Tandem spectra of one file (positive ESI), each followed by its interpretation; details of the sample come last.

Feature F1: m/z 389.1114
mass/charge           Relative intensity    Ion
167.0364              11
173.1284              10
207.1017              14                    C12H15O3+
208.0311              17
223.0624              100
224.0640              13
225.0443              59                    C13H6FN2O+
226.0479              11
227.0359              11
276.0982              14                    C16H13F3N+
283.1489              11
298.0827              10                    C18H11F3N+ (loss of C2H5NO3)
299.0622              18
301.0583              14
324.0963              14
340.8400              9
357.0730              14
381.1830              14
ID: Ion formula probably C20H16F3N2O3+. tR 6.2 min.

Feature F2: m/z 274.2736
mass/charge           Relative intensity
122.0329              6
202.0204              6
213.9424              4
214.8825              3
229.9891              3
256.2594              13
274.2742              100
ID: Ion formula probably C16H36NO2+. This scan alone may not settle the call. tR 4.6 min.

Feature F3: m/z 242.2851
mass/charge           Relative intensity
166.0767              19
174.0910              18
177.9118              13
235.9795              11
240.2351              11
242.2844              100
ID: Ion formula probably C16H36N+. tR 5.8 min.

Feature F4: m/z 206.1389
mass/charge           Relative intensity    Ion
84.0445               19                    C4H6NO+
102.0552              13                    C4H8NO2+
164.0759              4
170.1092              19
188.0814              3
206.1391              100                   C9H20NO4+ (precursor)
ID: C9H20NO4+; most likely C9H19NO4 as [M+H]+. No structure assigned. tR 6.2 min.
Structure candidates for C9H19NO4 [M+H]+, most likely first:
Dexpanthenol, CC(C)(CO)C(O)C(=O)NCCCO (26%)
1-(1-hydroxy-2-methylbutoxy)pyrrolidine-2,5-diol, CCC(C)C(O)ON1C(O)CCC1O (4%)
not listed (70%)

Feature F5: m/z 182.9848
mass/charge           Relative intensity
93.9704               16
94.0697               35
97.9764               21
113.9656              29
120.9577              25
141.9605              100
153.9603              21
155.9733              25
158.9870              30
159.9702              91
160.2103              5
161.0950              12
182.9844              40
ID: Likely inorganic or metal-containing ion. This scan alone may not settle the call. tR 5.3 min.

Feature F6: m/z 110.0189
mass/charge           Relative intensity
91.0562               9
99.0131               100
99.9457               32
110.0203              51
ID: Probably not a sample metabolite as such: magnesium adduct ion, MgC2H7O2Na+. This scan alone may not settle the call. tR 4.4 min.

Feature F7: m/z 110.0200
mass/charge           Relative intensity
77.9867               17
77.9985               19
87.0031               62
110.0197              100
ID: Probably not a sample metabolite as such: magnesium adduct ion, MgC2H7O2Na+. This scan alone may not settle the call. tR 4.9 min.

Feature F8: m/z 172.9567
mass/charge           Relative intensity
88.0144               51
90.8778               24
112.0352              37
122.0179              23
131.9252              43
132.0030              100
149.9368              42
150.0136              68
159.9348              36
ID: Likely inorganic or metal-containing ion. This scan alone may not settle the call. tR 5.6 min.

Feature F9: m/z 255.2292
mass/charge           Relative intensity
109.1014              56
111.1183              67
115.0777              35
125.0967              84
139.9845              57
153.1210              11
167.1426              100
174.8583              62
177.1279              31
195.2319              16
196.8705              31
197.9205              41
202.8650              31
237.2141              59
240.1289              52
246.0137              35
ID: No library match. Formula: undetermined. tR 7.0 min.

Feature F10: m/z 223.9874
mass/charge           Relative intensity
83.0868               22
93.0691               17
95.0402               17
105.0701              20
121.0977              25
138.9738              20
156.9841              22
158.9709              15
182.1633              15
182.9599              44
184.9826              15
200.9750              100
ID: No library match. Formula: undetermined. tR 6.4 min.

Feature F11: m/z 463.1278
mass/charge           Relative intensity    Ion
208.0314              34
223.0654              54                    C14H8FN2+
225.0421              36
226.0450              56                    C14H6F2N+
264.0933              24
265.0183              29
267.0030              43
269.8745              38
281.0563              79
283.0121              24
297.0863              49
297.1385              40
298.0792              100
299.0638              74
331.9158              35
356.0644              24
442.0204              37
445.1237              34
ID: Ion formula probably C23H22F3N2O3S+. This scan alone may not settle the call. tR 6.9 min.

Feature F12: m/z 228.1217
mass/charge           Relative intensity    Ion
90.9794               24
107.0842              21
127.1108              19                    C8H15O+
217.0472              5
228.1195              100                   C9H19NNaO4+ (precursor)
ID: Ion formula probably C9H19NNaO4+. This ion alone may not settle the call. tR 5.6 min.

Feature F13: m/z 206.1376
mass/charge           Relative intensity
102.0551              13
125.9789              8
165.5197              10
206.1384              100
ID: Ion formula probably C9H20NO4+. This scan alone may not settle the call. tR 5.0 min.

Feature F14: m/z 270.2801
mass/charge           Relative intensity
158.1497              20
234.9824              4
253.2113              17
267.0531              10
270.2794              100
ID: Ion formula probably C17H36NO+. tR 7.1 min.

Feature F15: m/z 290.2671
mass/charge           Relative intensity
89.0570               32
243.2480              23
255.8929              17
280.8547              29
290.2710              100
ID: Ion formula probably C16H36NO3+. This scan alone may not settle the call. tR 4.6 min.

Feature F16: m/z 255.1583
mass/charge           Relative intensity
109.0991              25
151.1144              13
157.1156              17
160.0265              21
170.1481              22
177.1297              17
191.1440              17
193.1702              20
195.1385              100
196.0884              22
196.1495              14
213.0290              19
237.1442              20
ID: Ion formula C14H23O4+; adduct and structure open. This scan alone may not settle the call. Some main peaks are unassigned, so the spectrum may be mixed. tR 4.4 min.

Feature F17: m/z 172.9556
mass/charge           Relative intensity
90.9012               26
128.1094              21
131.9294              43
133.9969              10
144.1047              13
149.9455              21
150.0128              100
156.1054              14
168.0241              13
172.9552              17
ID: Likely inorganic or metal-containing ion. This scan alone may not settle the call. tR 4.9 min.

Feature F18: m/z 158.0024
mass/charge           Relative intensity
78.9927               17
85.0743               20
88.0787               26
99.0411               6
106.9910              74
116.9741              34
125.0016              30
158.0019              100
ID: Likely inorganic or metal-containing ion. This scan alone may not settle the call. tR 5.8 min.

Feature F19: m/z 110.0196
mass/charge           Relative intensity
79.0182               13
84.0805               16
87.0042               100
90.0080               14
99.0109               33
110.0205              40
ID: Probably not a sample metabolite as such: magnesium adduct ion, MgC2H7O2Na+. This scan alone may not settle the call. tR 5.6 min.

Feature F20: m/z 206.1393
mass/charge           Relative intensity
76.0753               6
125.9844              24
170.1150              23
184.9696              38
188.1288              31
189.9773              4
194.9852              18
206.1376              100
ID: Ion formula probably C9H20NO4+. tR 4.4 min.

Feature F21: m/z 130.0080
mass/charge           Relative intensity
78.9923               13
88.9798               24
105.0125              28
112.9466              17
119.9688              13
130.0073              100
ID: Ion formula probably C3H4N3OS+. This scan alone may not settle the call. tR 4.3 min.

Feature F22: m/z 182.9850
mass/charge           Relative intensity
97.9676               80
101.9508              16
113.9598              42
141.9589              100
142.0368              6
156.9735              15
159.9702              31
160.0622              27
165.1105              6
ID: Likely inorganic or metal-containing ion. tR 4.8 min.

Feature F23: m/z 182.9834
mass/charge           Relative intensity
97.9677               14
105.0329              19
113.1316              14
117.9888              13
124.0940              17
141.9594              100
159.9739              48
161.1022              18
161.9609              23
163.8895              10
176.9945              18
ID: Likely inorganic or metal-containing ion. This scan alone may not settle the call. tR 5.9 min.

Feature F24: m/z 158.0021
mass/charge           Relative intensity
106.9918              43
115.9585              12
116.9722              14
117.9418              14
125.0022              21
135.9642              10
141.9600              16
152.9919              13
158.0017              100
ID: Probably not a sample metabolite as such: calcium adduct ion, CaC6H7ONa+. tR 4.7 min.

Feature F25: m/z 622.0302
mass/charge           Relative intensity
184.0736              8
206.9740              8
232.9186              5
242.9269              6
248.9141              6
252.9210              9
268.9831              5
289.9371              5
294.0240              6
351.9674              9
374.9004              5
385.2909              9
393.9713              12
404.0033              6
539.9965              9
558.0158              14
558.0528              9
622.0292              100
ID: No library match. Formula: undetermined. Precursor loses CH2O2 + H2O to 558.0158. tR 6.8 min.

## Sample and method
Instrument: maXis
Run type: blank
Method: C18 reverse phase, ESI positive, maXis
Project: Children Saliva
Tags: Saliva Childhood Caries Health
MassIVE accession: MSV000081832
